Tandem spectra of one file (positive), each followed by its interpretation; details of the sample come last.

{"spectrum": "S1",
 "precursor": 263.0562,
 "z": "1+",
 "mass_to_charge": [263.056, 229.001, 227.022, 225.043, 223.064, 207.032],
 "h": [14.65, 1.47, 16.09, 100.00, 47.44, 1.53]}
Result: Likely siloxane background ion. (p = 0.95). Elutes at 4.7 min.

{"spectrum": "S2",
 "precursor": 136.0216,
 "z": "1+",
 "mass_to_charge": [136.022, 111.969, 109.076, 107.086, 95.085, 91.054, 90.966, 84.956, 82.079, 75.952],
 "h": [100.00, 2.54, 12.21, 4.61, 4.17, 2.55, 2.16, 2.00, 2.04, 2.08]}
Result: Likely inorganic or metal-containing ion. This scan alone may not settle the call. (p = 0.78). Elutes at 4.7 min.

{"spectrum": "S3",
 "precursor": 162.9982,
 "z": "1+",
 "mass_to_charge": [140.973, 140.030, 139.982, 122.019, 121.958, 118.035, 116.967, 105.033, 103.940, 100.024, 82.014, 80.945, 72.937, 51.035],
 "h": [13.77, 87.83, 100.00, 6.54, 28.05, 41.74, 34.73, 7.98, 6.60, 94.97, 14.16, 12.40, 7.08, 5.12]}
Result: Likely inorganic or metal-containing ion. This scan alone may not settle the call. (p = 0.78). Elutes at 4.7 min.

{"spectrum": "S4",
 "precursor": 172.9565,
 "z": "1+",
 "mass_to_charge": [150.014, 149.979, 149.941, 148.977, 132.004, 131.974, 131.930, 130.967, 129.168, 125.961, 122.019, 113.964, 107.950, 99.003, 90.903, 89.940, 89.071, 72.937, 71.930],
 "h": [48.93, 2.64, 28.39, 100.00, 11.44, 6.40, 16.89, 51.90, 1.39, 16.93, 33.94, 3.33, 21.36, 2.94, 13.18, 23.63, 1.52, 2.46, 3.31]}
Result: Likely inorganic or metal-containing ion. (p = 0.80). Elutes at 4.7 min.

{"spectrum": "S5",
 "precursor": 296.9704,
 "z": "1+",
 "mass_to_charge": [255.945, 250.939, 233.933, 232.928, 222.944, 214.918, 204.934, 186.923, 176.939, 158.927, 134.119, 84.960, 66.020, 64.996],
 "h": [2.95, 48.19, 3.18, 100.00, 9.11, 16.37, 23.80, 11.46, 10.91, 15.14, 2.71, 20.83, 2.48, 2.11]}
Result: Likely inorganic or metal-containing ion. (p = 0.80). Elutes at 4.7 min.

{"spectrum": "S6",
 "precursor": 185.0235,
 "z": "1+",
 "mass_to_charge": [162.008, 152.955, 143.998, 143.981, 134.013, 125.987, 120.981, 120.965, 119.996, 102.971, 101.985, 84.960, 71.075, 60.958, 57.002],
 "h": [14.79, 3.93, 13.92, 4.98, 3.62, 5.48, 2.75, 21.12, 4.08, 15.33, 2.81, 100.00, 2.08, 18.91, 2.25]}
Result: Reads as calcium adduct ion (CaC5H9N2O3+). (p = 0.93). Elutes at 4.7 min.

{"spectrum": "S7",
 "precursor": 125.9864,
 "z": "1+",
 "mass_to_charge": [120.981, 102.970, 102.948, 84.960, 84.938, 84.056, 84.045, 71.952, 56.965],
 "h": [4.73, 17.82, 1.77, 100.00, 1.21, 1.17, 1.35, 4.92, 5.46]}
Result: Reads as calcium adduct ion (CaC3H4NO2+). (p = 0.65). Elutes at 4.7 min.

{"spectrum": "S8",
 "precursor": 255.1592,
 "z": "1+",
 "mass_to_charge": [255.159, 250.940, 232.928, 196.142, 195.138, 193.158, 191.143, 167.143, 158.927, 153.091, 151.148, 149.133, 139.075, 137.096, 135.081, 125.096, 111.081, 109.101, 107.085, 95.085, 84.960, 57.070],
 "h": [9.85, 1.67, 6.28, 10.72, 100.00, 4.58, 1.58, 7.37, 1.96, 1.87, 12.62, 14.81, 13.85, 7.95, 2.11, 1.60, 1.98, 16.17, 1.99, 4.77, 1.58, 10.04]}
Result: C14H23O4+; most likely C14H22O4 as [M+H]+. No structure assigned. (p = 0.90). Elutes at 4.8 min.
Assigned peaks: m/z 57.070 C4H9+ loss of C10H14O4; m/z 95.085 C7H11+ loss of C7H12O4; m/z 109.101 C8H13+ loss of C6H10O4; m/z 137.096 C9H13O+ loss of C5H10O3; m/z 139.075 C8H11O2+ loss of C6H12O2; m/z 149.133 C11H17+ loss of C3H6O4; m/z 151.148 C11H19+ loss of C3H4O4; m/z 167.143 C11H19O+ loss of C3H4O3; m/z 193.158 C13H21O+ loss of CH2O3; m/z 195.138 C12H19O2+ loss of C2H4O2; m/z 255.159 C14H23O4+ precursor

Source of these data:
Mass spectrometer: Q Exactive
Sample metadata: run type: standard; material: Sigma chemical standard mixture; method: C18 reversed-phase UHPLC, Q Exactive, LC-MS/MS
Title: ONR - Primary - Standards
